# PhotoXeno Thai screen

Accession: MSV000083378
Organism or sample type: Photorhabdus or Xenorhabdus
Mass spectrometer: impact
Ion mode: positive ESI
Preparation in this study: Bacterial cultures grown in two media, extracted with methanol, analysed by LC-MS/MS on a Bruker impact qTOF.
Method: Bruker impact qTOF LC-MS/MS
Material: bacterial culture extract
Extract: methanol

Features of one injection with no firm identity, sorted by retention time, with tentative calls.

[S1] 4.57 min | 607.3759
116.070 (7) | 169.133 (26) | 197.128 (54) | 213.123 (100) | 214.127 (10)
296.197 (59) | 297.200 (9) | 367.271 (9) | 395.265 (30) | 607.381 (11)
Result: Peaks explained: 213.123 C10H17N2O3+, 197.128 C10H17N2O2+. [M+H]+ of C30H50N6O7; a weak lead is CC(C)C(NC(=O)C1CCCN1)C(=O)NC(C(=O)NC(C(=O)N1CCCC1C(=O)N1CCCC1C(=O)O)C(C)C)C(C)C or something close to it. Likely class: Polypeptides.
Ranked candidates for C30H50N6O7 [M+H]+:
  CC(C)C(NC(=O)C1CCCN1)C(=O)NC(C(=O)NC(C(=O)N1CCCC1C(=O)N1CCCC1C(=O)O)C(C)C)C(C)C, p=0.65
  CC(C)C(N)C(=O)N1CCCC1C(=O)NC(C(=O)NC(C(=O)N1CCCC1C(=O)N1CCCC1C(=O)O)C(C)C)C(C)C (in silico), p=0.04
  not listed, p=0.31

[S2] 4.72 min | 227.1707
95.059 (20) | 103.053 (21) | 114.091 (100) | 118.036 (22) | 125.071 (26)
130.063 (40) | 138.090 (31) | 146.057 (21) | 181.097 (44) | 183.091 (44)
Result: The ion at 114.091 would be the monomer if this is a proton-bound dimer.

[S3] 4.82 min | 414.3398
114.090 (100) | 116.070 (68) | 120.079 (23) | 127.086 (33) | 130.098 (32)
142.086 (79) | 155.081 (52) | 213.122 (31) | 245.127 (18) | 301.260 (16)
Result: Fragments with one fitting formula: 116.070 C5H10NO2+.

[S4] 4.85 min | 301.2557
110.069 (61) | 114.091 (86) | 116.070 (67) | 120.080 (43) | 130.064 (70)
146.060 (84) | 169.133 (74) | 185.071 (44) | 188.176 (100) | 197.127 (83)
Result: Fragments with one fitting formula: 116.070 C5H10NO2+.

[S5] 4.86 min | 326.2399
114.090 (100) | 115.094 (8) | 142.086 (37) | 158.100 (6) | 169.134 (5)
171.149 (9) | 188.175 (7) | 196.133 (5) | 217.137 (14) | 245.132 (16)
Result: Ranked ion formulas (unconfirmed): C17H32N3O3+ (65% of fragment height).

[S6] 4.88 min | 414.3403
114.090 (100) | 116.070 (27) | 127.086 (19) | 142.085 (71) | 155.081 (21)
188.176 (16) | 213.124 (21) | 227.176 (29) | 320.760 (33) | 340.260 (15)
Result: Fragments with one fitting formula: 116.070 C5H10NO2+.

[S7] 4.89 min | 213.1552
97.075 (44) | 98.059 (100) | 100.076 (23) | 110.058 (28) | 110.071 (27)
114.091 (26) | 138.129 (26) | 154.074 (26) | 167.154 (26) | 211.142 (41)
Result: Not annotated.

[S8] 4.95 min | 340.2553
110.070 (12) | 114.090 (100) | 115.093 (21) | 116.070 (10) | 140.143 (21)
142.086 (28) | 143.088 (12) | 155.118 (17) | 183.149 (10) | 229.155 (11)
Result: Fragments with one fitting formula: 140.143 C9H18N+, 116.070 C5H10NO2+.

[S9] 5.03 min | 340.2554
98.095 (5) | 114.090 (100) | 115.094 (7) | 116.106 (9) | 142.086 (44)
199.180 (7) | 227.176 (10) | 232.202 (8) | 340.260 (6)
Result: Ranked ion formulas (unconfirmed): C18H34N3O3+ (88% of fragment height).

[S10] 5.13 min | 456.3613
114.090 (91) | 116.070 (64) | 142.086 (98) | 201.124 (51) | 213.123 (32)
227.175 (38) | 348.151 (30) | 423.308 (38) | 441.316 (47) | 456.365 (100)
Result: Fragments with one fitting formula: 116.070 C5H10NO2+.

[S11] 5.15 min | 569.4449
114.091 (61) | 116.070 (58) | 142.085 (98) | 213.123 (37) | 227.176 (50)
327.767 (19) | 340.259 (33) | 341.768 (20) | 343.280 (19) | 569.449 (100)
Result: Fragments with one fitting formula: 116.070 C5H10NO2+.

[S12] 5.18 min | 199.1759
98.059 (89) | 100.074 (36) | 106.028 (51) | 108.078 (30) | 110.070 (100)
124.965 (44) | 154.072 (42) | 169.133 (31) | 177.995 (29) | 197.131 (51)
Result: Not annotated.

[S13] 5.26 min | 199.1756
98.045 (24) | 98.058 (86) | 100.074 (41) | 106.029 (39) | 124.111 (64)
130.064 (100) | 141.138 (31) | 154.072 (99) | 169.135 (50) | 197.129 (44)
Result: No confident match or formula.

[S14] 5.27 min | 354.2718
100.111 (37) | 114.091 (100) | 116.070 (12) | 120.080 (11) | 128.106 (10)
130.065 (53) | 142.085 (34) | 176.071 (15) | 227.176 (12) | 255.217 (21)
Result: Ranked ion formulas (unconfirmed): C19H36N3O3+ (94% of fragment height). Fragments with one fitting formula: 116.070 C5H10NO2+, 100.111 C6H14N+.

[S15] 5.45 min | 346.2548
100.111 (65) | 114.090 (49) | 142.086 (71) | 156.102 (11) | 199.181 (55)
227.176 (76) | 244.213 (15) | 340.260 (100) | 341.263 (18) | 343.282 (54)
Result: Fragments with one fitting formula: 100.111 C6H14N+.

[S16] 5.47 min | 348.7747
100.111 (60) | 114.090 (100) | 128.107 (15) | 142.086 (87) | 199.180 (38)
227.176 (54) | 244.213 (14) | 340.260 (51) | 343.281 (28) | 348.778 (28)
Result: Fragments with one fitting formula: 100.111 C6H14N+.

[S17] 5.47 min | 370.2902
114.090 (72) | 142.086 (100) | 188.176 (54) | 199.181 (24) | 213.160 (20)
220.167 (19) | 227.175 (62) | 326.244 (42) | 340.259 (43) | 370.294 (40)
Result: Fragments: 142.086 C7H12NO2+, 114.090 C6H12NO+. Best ion formula, uncertain: C21H40NO4+.

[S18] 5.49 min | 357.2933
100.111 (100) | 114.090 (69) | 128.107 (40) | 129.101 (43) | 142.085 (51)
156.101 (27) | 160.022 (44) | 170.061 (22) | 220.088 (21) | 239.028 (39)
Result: Fragments with one fitting formula: 100.111 C6H14N+.

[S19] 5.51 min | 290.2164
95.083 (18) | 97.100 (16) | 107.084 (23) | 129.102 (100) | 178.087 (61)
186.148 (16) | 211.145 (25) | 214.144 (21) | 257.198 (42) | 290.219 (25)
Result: Fragments with one fitting formula: 97.100 C7H13+.

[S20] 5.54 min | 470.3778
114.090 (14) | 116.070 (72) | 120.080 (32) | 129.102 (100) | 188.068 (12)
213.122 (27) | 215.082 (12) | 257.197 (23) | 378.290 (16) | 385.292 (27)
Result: Fragments with one fitting formula: 116.070 C5H10NO2+.

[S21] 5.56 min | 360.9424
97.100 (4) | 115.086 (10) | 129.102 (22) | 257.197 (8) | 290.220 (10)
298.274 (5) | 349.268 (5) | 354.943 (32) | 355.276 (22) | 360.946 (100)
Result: Fragments with one fitting formula: 115.086 C5H11N2O+, 97.100 C7H13+.

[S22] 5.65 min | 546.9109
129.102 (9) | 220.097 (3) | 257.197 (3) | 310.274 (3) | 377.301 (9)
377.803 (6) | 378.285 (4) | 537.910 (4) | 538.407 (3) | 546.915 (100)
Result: Not annotated.

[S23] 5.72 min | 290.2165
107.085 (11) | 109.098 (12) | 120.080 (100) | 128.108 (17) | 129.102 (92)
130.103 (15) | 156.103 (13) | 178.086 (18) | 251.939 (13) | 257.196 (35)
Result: Fragments with one fitting formula: 128.108 C7H14NO+.

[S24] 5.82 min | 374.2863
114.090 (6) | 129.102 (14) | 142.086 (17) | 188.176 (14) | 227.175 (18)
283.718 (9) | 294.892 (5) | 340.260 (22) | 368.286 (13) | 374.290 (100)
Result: Ranked ion formulas (unconfirmed): C20H40NO5+ (58% of fragment height).

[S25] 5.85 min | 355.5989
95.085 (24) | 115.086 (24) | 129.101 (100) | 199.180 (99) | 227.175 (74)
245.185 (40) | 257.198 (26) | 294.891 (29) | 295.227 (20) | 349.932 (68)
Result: Fragments with one fitting formula: 115.086 C5H11N2O+.

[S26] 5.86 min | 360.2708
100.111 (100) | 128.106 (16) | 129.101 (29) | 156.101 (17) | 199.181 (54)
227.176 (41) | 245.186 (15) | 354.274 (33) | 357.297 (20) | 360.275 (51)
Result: Fragments with one fitting formula: 100.111 C6H14N+.

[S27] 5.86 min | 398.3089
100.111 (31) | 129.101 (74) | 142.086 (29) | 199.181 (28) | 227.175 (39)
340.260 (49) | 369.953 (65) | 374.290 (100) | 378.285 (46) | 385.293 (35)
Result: Fragments with one fitting formula: 100.111 C6H14N+.

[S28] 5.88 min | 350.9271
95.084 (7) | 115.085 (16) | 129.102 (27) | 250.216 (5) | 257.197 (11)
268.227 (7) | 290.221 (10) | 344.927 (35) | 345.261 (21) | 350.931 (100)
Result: Fragments with one fitting formula: 115.085 C5H11N2O+.

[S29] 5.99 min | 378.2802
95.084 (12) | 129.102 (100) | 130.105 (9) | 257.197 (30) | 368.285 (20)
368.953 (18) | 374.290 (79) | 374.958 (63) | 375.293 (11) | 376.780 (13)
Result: Unassigned.

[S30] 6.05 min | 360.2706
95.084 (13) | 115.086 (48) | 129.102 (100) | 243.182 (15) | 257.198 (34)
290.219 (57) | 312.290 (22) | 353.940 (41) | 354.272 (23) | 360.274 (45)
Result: Fragments with one fitting formula: 115.086 C5H11N2O+.

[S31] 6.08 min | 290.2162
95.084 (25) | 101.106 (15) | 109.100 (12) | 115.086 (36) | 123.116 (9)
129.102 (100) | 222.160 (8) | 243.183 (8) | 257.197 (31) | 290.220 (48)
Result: Fragments with one fitting formula: 115.086 C5H11N2O+, 101.106 C5H13N2+.

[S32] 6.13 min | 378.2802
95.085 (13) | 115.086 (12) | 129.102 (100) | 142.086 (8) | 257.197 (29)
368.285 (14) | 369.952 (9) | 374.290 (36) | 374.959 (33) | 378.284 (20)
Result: Fragments with one fitting formula: 115.086 C5H11N2O+.

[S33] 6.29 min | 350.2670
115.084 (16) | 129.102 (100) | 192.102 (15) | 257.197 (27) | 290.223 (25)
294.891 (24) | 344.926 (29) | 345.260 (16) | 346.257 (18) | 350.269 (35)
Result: Fragments with one fitting formula: 115.084 C5H11N2O+.

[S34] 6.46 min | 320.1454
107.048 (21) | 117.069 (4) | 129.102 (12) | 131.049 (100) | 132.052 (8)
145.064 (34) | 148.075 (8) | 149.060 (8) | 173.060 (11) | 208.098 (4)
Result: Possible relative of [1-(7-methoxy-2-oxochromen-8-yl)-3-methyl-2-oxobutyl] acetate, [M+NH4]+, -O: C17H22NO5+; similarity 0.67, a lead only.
